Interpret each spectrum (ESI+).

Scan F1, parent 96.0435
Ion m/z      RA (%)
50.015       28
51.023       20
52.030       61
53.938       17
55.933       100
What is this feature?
Composition C5H6NO+; not identified further. This scan alone may not settle the call. Some main peaks are unassigned, so the spectrum may be mixed. tR 23 s.

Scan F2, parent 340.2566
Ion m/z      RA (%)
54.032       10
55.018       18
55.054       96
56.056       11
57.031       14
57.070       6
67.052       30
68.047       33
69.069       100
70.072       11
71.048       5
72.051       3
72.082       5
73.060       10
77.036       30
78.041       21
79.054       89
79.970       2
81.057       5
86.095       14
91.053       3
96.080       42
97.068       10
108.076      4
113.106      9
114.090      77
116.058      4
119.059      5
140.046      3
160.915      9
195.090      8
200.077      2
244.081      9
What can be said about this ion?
Tentative composition C18H34N3O3+. tR 65 s.
Peak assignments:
m/z 54.032 C3H4N+
m/z 55.018 C3H3O+
m/z 55.054 C4H7+
m/z 57.070 C4H9+
m/z 69.069 C5H9+
m/z 71.048 C4H7O+
m/z 79.054 C6H7+
m/z 86.095 C5H12N+
m/z 96.080 C6H10N+
m/z 113.106 C6H13N2+
m/z 114.090 C6H12NO+
m/z 119.059 C7H7N2+
Candidates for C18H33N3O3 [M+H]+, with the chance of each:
O=C1CCCCCNC(=O)CCCCCNC(=O)CCCCCN1 (0.48)
something else (0.52)

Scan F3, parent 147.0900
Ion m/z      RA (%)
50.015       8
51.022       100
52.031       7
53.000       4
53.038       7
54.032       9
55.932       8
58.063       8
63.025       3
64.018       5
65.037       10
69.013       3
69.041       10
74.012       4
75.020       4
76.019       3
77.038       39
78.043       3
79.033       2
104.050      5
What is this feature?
[M+H]+ of C9H10N2, probably Dimethylbenzimidazole, Cc1cc2nc[nH]c2cc1C. tR 55 s.
Peak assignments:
m/z 51.022 C4H3+ (C5H8N2 lost)
m/z 53.038 C4H5+ (C5H6N2 lost)
m/z 64.018 C4H2N+ (C5H9N lost)
m/z 77.038 C6H5+ phenyl
m/z 104.050 C7H6N+ (C2H5N lost)
Candidates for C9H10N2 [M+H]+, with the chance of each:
Dimethylbenzimidazole, Cc1cc2nc[nH]c2cc1C (0.71)
something else (0.29)

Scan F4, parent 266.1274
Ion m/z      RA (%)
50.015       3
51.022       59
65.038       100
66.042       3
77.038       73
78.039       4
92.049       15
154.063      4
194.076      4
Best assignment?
Likely formula C16H15N3O ([M+H]+, ion C16H16N3O+). tR 71 s.
Peak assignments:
m/z 51.022 C4H3+
m/z 65.038 C5H5+
m/z 77.038 C6H5+ (C10H11N3O lost)
m/z 92.049 C6H6N+ (C10H10N2O lost)

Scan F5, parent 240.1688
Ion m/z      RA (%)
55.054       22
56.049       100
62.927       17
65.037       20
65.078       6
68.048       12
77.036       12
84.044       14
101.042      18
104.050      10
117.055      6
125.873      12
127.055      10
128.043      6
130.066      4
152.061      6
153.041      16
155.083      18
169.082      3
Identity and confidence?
Tentative composition C12H22N3O2+. This scan alone may not settle the call. tR 63 s.
Peak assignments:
m/z 55.054 C4H7+ (C8H15N3O2 lost)
m/z 56.049 C3H6N+ (C9H16N2O2 lost)
m/z 65.037 C5H5+ (C7H17N3O2 lost)
m/z 68.048 C4H6N+ (C8H16N2O2 lost)
m/z 84.044 C4H6NO+ (C8H16N2O lost)
m/z 104.050 C7H6N+ (C5H16N2O2 lost)
m/z 127.055 C10H7+ (C2H15N3O2 lost)
m/z 130.066 C9H8N+ (C3H14N2O2 lost)

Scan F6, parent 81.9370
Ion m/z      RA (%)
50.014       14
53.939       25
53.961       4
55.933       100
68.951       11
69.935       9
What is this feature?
Likely inorganic or metal-containing ion. tR 30 s.

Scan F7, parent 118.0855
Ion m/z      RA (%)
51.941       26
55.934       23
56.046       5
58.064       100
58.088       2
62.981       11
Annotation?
Composition C5H12NO2+; not identified further. This scan alone may not settle the call. tR 24 s.
Peak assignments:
m/z 58.064 C3H8N+ (C2H4O2 lost)

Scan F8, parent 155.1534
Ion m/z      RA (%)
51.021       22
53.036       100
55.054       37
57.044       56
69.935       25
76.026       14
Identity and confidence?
Composition C9H19N2+; not identified further. This scan alone may not settle the call. Some main peaks are unassigned, so the spectrum may be mixed. tR 57 s.

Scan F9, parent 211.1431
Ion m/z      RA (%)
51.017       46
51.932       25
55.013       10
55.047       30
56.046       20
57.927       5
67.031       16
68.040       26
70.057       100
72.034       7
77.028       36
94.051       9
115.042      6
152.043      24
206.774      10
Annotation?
Tentative composition C11H19N2O2+. This scan alone may not settle the call. Some main peaks are unassigned, so the spectrum may be mixed. tR 72 s.

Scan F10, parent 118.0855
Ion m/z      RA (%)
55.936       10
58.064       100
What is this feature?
Composition C5H12NO2+; not identified further. Likely class: Carboxylic acids and derivatives. tR 33 s.
Peak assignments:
m/z 58.064 C3H8N+ (C2H4O2 lost)

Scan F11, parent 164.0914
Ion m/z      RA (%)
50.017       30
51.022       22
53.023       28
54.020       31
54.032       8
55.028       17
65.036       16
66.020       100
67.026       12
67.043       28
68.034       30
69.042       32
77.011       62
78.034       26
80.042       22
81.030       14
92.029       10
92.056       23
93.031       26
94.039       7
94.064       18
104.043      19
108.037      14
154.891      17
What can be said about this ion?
Composition C7H10N5+; not identified further. This scan alone may not settle the call. Some main peaks are unassigned, so the spectrum may be mixed. tR 31 s.

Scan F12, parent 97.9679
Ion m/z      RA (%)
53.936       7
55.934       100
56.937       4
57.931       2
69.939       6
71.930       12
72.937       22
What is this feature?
Likely inorganic or metal-containing ion. tR 32 s.

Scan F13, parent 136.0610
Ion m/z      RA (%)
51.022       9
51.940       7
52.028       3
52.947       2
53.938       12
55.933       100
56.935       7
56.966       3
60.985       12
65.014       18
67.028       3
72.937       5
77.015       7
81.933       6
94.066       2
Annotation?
Tentative composition C5H6N5+. Some main peaks are unassigned, so the spectrum may be mixed. tR 29 s.

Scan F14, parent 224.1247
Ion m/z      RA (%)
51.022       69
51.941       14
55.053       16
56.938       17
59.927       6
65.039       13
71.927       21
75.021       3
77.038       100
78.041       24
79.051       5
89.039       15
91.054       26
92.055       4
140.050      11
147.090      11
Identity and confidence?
Small ions: 55.053 C4H7+. tR 43 s.

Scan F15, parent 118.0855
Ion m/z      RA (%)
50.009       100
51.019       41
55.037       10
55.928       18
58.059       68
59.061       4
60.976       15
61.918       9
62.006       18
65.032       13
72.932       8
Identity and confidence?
Composition C5H12NO2+; not identified further. This scan alone may not settle the call. Some main peaks are unassigned, so the spectrum may be mixed. tR 66 s.

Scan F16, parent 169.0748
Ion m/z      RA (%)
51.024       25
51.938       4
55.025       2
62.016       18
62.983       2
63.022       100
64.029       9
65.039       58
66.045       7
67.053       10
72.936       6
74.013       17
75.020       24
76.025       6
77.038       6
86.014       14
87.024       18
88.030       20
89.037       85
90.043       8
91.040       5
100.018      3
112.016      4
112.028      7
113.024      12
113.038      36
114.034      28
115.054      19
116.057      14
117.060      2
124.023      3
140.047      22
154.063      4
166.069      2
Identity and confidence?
[M+H]+ of C11H8N2; best candidate, uncertain: Norharman, c1ccc2c(c1)[nH]c1cnccc12. tR 62 s.
Peak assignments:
m/z 51.024 C4H3+ (C7H6N2 lost)
m/z 63.022 C5H3+ (C6H6N2 lost)
m/z 65.039 C5H5+ (C6H4N2 lost)
m/z 77.038 C6H5+ (C5H4N2 lost)
m/z 89.037 C7H5+ (C4H4N2 lost)
m/z 113.038 C9H5+ (C2H4N2 lost)
m/z 115.054 C9H7+ (C2H2N2 lost)
Candidates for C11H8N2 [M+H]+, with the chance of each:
Norharman, c1ccc2c(c1)[nH]c1cnccc12 (0.52)
C1=Cc2c[nH]c3cccc(c23)C=N1 (0.04)
something else (0.44)

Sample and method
Organism: Antarctic bacteria
Instrument: Agilent QTOF
Sample metadata: medium: ISP4; treatment: lipopolysaccharide (LPS)
Data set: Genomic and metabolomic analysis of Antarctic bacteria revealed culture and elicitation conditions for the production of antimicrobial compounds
